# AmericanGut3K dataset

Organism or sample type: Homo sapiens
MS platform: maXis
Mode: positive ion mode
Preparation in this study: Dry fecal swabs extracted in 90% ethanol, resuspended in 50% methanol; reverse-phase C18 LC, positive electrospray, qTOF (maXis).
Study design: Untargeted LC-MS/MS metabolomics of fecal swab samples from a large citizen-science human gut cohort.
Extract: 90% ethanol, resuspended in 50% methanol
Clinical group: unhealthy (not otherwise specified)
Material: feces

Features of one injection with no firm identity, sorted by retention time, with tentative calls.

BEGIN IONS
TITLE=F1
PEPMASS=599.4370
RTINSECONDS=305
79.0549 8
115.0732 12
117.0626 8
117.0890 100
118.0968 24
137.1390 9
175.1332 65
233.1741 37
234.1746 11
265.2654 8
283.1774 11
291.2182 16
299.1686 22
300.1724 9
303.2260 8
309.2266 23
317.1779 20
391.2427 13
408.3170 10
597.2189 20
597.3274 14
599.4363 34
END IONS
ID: Ion formula probably C30H63O11+. This scan alone may not settle the call.

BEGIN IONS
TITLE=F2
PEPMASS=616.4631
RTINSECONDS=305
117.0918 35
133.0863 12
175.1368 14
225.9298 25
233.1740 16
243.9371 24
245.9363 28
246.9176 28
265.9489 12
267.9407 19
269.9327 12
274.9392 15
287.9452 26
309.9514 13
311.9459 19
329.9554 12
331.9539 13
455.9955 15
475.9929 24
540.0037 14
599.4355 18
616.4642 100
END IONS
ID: Ion formula probably C30H66NO11+. This scan alone may not settle the call. Some main peaks are unassigned, so the spectrum may be mixed.

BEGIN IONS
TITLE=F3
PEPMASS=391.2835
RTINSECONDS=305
119.0869 5
121.0976 8
133.0982 5
135.1168 7 C10H15+
145.1008 9 C11H13+
147.1144 7
151.1067 6
159.1155 15 C12H15+
161.1314 7 C12H17+
173.1316 8 C13H17+
187.1444 5
199.1452 6
203.1420 5 C14H19O+
241.1612 7
245.1867 8
319.2422 6 C24H31+ (H8O4 lost)
337.2535 38
338.2570 13
355.2620 100 C24H35O2+ (2 H2O lost)
356.2664 29
373.2736 70 C24H37O3+ (H2O lost)
374.2756 19
END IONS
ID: Tentatively 3a,7k-chenodeoxy-cholic-acid, CC(CCC(=O)O)C1CCC2C3C(=O)CC4CC(O)CCC4(C)C3CCC12C or a related isomer (C24H38O4, [M+H]+). Estimated probability 0.66.
Chance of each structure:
  3a,7k-chenodeoxy-cholic-acid, CC(CCC(=O)O)C1CCC2C3C(=O)CC4CC(O)CCC4(C)C3CCC12C as [M+H]+: 0.30
  3beta-Hydroxy-11-oxo-5beta-cholan-24-oic Acid, CC(CCC(=O)O)C1CCC2C3CCC4CC(O)CCC4(C)C3C(=O)CC12C as [M+H]+: 0.09
  CC(CCC(=O)O)C1CCC2C3CC(=O)C4CC(O)CCC4(C)C3CCC12C as [M+H]+: 0.08
  6a,12a-Dihydroxylithocholic acid, CC(CCC(=O)O)C1CCC2C3CC(O)C4CC(O)CCC4(C)C3CC(O)C12C as [M+H-H2O]+: 0.05
  CC(CCC(=O)O)C1CCC2C3CCC4CCCCC4(C)C3C(=O)C(O)C12C as [M+H]+: 0.03
  none of these: 0.45

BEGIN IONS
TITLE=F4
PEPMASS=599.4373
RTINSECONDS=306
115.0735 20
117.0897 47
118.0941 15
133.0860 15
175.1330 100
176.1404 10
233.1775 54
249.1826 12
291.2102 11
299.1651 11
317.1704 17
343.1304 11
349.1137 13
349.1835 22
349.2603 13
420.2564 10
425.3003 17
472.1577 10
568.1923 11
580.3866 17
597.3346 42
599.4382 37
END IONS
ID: [M+H]+ of C30H62O11; best candidate, uncertain: PPG (10), CC(O)COC(C)COC(C)COC(C)COC(C)COC(C)COC(C)COC(C)COC(C)COC(C)CO.

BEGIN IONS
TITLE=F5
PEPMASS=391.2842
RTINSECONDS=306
119.0865 4
147.1178 3
157.0993 3
159.1164 6 C12H15+
161.1266 4
165.1242 5
173.1326 6 C13H17+
191.1451 5
193.1195 3
213.1624 5 C16H21+
227.1797 5 C17H23+
245.1867 5
247.1663 6
259.1672 4 C17H23O2+
319.2389 5 C24H31+ (H8O4 lost)
337.2528 28 C24H33O+ (3 H2O lost)
338.2553 8
355.2631 100 C24H35O2+ (2 H2O lost)
356.2654 26
373.2731 73 C24H37O3+ (H2O lost)
374.2770 12
391.2867 8 C24H39O4+ (precursor)
END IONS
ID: Likely cholic acid, CC(CCC(=O)O)C1CCC2C3C(O)CC4CC(O)CCC4(C)C3CC(O)C12C or a close isomer (C24H40O5, [M+H-H2O]+). Estimated probability 0.75.
Chance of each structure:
  cholic acid, CC(CCC(=O)O)C1CCC2C3C(O)CC4CC(O)CCC4(C)C3CC(O)C12C as [M+H-H2O]+: 0.36
  CC(CCC(=O)O)C1CCC2C3CCC4CC(O)CCC4(C)C34OC4CC12C as [M+H]+: 0.04
  3beta-Hydroxy-11-oxo-5beta-cholan-24-oic Acid, CC(CCC(=O)O)C1CCC2C3CCC4CC(O)CCC4(C)C3C(=O)CC12C as [M+H]+: 0.04
  CC(CCC(=O)O)C1CCC2C3C(O)CC4CC(O)CCC4(C)C3C(O)CC12C as [M+H-H2O]+: 0.04
  3alpha,12alpha,15alpha-Trihydroxy-5beta-cholan-24-oic Acid, CC(CCC(=O)O)C1CC(O)C2C3CCC4CC(O)CCC4(C)C3CC(O)C12C as [M+H-H2O]+: 0.04
  none of these: 0.48

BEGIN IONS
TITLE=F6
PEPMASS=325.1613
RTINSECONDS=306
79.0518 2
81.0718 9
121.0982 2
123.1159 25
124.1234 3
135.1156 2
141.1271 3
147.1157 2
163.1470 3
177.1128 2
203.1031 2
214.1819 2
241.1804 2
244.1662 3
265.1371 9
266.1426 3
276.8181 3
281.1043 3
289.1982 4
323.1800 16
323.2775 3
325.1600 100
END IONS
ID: Ion formula probably C15H26NaO6+.

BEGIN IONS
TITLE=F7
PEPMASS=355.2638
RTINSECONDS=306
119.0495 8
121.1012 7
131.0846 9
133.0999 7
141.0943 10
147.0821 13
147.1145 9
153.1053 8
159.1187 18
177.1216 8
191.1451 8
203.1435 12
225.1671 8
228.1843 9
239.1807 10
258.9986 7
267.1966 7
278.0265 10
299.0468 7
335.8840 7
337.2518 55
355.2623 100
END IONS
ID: Ion formula C24H35O2+; adduct and structure open. May be an in-source fragment.

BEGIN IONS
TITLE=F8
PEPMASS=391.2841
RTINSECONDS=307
107.0867 4
135.1177 7
149.0964 5
159.1157 9 C12H15+
173.1307 4
187.1495 4
191.1460 4
199.1521 5
205.1219 5 C13H17O2+
242.1673 5
245.1903 6 C17H25O+
247.1618 5
309.2569 5 C23H33+ (CH6O4 lost)
319.2405 8 C24H31+ (H8O4 lost)
337.2524 46 C24H33O+ (3 H2O lost)
338.2575 10
355.2620 100 C24H35O2+ (2 H2O lost)
356.2641 23
357.2686 6
373.2739 94 C24H37O3+ (H2O lost)
374.2784 12
375.2703 5
END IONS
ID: [M+H]+ of C24H38O4; best candidate, uncertain: 12-Ketolithocholic acid, CC(CCC(=O)O)C1CCC2C3CCC4CC(O)CCC4(C)C3CC(=O)C12C. Likely class: Steroids and steroid derivatives. Estimated probability 0.57.
Chance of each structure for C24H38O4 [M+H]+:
  12-Ketolithocholic acid, CC(CCC(=O)O)C1CCC2C3CCC4CC(O)CCC4(C)C3CC(=O)C12C: 0.57
  CC(CCC(=O)O)C1CCC2C3CCC4CCCCC4(C)C3C(=O)C(O)C12C: 0.07
  3beta-Hydroxy-11-oxo-5beta-cholan-24-oic Acid, CC(CCC(=O)O)C1CCC2C3CCC4CC(O)CCC4(C)C3C(=O)CC12C: 0.04
  3a,7k-chenodeoxy-cholic-acid, CC(CCC(=O)O)C1CCC2C3C(=O)CC4CC(O)CCC4(C)C3CCC12C: 0.04
  7beta-Hydroxy-12-oxo-5beta-cholan-24-oic Acid, CC(CCC(=O)O)C1CCC2C3C(O)CC4CCCCC4(C)C3CC(=O)C12C: 0.04
  none of these: 0.24

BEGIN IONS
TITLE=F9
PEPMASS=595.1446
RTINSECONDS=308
149.0227 42 C8H5O3+
150.0266 8
155.1143 3
177.1128 6
193.0495 100 C10H9O4+
194.0500 5
233.1799 3
237.0743 46 C12H13O5+
317.1760 6
341.0591 7
349.3003 3
350.6759 3
359.0771 5
360.0787 3
385.0921 41 C20H17O8+
386.0935 12
429.1172 22 C22H21O9+
575.3533 3
577.0763 7
577.1327 48 C30H25O12+ (H2O lost)
578.1371 27 C30H26O12+•
579.1382 5
END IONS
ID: [M+H]+ of C30H26O13; best candidate, uncertain: O=C(O)c1ccc(C(=O)OCCOC(=O)c2ccc(C(=O)OCCOC(=O)c3ccc(C(=O)OCCO)cc3)cc2)cc1. Estimated probability 0.59.
Chance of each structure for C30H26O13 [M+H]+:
  O=C(O)c1ccc(C(=O)OCCOC(=O)c2ccc(C(=O)OCCOC(=O)c3ccc(C(=O)OCCO)cc3)cc2)cc1: 0.59
  none of these: 0.41

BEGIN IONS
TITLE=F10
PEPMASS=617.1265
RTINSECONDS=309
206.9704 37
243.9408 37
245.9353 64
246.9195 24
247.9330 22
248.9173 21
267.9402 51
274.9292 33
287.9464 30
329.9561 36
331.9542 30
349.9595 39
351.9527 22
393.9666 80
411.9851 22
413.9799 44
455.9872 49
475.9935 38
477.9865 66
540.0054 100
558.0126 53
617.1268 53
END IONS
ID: Reads as inorganic or metal-containing ion. This scan alone may not settle the call. Estimated probability 0.78.

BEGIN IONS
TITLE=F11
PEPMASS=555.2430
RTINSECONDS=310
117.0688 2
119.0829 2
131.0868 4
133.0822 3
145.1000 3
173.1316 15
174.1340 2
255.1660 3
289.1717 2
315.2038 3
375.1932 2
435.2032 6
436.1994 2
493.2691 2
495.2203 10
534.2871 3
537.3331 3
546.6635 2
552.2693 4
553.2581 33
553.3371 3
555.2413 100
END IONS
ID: Neutral losses: C2H4O2 to 495.2203. Low-mass fragments fit 173.1316 C13H17+, 145.1000 C11H13+, 117.0688 C9H9+. No formula scored well. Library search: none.

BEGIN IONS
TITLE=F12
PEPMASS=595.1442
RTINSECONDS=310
124.0707 7
149.0277 25
150.0350 6
193.0490 100 C10H9O4+
194.0526 13
210.1168 7
233.1738 6
237.0756 63 C12H13O5+
238.0762 7
274.2724 8
297.0425 7 C9H13O11+
317.1796 8
341.0655 10 C18H13O7+
359.0714 10
385.0937 42
386.0970 14
429.1183 38 C22H21O9+
487.9769 6
576.2689 6
577.1349 44 C30H25O12+ (H2O lost)
578.1443 11
579.3354 8
END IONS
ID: [M+H]+ of C30H26O13; best candidate, uncertain: O=C(O)c1ccc(C(=O)OCCOC(=O)c2ccc(C(=O)OCCOC(=O)c3ccc(C(=O)OCCO)cc3)cc2)cc1. Estimated probability 0.58.
Chance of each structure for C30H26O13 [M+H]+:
  O=C(O)c1ccc(C(=O)OCCOC(=O)c2ccc(C(=O)OCCOC(=O)c3ccc(C(=O)OCCO)cc3)cc2)cc1: 0.58
  none of these: 0.42

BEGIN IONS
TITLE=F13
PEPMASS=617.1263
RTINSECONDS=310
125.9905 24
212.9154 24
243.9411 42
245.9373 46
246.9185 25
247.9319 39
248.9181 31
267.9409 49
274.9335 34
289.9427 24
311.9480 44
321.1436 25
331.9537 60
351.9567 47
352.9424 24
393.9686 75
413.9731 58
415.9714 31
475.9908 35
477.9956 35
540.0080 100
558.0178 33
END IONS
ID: Ion formula C30H26NaO13+; adduct and structure open. This ion alone may not settle the call. Some main peaks are unassigned, so the spectrum may be mixed.

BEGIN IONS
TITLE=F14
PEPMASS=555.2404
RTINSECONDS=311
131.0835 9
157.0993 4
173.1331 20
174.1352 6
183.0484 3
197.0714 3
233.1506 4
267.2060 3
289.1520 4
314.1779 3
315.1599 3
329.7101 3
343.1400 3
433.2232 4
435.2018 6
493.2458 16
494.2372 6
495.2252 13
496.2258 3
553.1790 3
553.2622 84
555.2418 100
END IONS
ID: Ion formula probably C25H40NaO12+. This ion alone may not settle the call.

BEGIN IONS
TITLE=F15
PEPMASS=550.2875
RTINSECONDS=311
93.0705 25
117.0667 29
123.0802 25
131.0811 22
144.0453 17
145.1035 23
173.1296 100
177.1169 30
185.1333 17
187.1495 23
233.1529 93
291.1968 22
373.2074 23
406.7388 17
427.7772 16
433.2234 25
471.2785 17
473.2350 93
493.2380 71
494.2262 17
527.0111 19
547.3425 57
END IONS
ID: Ion formula probably C25H44NO12+. This scan alone may not settle the call. Some main peaks are unassigned, so the spectrum may be mixed.
